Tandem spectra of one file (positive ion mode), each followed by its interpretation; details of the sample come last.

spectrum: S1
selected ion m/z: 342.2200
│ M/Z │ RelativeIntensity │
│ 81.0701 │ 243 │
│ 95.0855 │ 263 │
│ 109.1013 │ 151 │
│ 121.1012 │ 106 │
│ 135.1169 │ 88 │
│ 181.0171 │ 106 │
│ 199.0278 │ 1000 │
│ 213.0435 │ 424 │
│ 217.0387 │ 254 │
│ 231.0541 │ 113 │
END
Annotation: Fragments with one fitting formula: 135.1169 C10H15+, 121.1012 C9H13+, 109.1013 C8H13+, 95.0855 C7H11+, 81.0701 C6H9+. No confident formula. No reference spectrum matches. Retention 8.6 min.

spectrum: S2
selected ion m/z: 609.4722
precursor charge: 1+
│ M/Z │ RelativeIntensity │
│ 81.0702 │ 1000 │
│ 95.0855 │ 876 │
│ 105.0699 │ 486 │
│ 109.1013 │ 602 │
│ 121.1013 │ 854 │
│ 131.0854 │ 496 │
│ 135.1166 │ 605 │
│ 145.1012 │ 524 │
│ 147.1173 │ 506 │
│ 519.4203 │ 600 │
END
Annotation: Tentative composition C36H65O7+. Estimated probability 0.55. Retention 8.6 min.
Peak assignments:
519.4203 C36H55O2+ loss of H10O5
147.1173 C11H15+
135.1166 C10H15+
131.0854 C10H11+
121.1013 C9H13+
109.1013 C8H13+
105.0699 C8H9+
95.0855 C7H11+
81.0702 C6H9+

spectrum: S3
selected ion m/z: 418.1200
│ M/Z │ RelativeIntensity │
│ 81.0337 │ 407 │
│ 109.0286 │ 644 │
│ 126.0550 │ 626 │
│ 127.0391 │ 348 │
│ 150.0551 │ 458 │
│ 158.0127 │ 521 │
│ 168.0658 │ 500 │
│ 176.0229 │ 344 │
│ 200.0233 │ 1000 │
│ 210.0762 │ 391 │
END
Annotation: Fragments with one fitting formula: 168.0658 C8H10NO3+, 127.0391 C6H7O3+, 126.0550 C6H8NO2+, 109.0286 C6H5O2+, 81.0337 C5H5O+. No confident formula. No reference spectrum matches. Retention 3.9 min.

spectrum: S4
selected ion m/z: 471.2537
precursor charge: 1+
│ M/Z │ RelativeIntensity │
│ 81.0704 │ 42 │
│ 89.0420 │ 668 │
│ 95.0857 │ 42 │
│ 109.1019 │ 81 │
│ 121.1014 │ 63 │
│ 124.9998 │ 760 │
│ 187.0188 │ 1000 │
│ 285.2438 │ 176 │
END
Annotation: Fragments with one fitting formula: 121.1014 C9H13+, 109.1019 C8H13+. No confident formula. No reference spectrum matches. Retention 9.6 min.

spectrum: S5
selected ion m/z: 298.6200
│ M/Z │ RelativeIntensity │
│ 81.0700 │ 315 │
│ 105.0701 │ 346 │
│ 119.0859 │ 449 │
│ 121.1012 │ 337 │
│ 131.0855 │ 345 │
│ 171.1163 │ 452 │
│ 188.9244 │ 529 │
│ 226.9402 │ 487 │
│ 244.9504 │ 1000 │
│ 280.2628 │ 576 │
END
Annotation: Fragments with one fitting formula: 81.0700 C6H9+. No confident formula. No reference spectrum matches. Retention 9.8 min.

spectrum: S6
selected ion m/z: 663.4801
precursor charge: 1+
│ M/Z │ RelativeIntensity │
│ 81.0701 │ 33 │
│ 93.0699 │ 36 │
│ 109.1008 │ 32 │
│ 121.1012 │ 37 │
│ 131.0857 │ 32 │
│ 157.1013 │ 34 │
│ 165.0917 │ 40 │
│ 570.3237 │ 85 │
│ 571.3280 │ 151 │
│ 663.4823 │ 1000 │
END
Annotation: Tentative composition C37H68NaO8+. This ion alone may not settle the call. Estimated probability 0.63. Retention 9.9 min.
Peak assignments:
663.4823 C37H68NaO8+ (precursor)
165.0917 C10H13O2+
157.1013 C12H13+
131.0857 C10H11+
121.1012 C9H13+
109.1008 C8H13+
93.0699 C7H9+
81.0701 C6H9+

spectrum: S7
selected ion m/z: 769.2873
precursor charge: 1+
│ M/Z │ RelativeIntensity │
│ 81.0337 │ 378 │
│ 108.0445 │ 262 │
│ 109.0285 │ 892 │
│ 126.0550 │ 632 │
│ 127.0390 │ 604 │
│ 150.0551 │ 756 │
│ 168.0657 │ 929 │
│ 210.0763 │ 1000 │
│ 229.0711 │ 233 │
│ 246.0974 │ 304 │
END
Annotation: Fragments with one fitting formula: 168.0657 C8H10NO3+, 127.0390 C6H7O3+, 126.0550 C6H8NO2+, 109.0285 C6H5O2+, 108.0445 C6H6NO+, 81.0337 C5H5O+. No confident formula. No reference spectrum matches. Retention 3.5 min.

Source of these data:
Source given for the study: environmental samples
MS platform: Q Exactive
Study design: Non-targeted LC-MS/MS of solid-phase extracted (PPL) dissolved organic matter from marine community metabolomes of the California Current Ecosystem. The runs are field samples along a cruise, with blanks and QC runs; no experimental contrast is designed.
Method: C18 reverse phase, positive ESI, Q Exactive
Latitude and longitude as deposited: 34.85 N, 121.54 W
Material: seawater dissolved organic matter
Extract: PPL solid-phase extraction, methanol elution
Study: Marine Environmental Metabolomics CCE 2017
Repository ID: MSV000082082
